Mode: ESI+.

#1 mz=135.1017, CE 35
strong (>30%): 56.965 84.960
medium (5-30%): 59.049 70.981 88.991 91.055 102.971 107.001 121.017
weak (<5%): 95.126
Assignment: Tentative composition C6H15O3+. Some main peaks are unassigned, so the spectrum may be mixed. The spectrum may be mixed. RT 12.1 min.

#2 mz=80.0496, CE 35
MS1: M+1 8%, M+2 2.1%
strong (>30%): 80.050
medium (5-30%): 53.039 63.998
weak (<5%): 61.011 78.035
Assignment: Tentative composition C5H6N+. RT 12.1 min.

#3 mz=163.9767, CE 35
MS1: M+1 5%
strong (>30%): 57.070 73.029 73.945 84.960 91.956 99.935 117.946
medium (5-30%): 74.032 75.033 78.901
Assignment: Likely inorganic or metal-containing ion. This scan alone may not settle the call. Confidence 0.78. RT 12.1 min.

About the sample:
Source: Vibrio cholerae
Instrument: Thermo Fusion Orbitrap
Study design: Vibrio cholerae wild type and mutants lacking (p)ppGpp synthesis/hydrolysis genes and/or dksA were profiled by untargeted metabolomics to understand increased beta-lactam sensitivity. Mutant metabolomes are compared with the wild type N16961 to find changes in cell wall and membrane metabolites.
Material: bacterial cells
Strain: N16961 background
Method: rp pos
This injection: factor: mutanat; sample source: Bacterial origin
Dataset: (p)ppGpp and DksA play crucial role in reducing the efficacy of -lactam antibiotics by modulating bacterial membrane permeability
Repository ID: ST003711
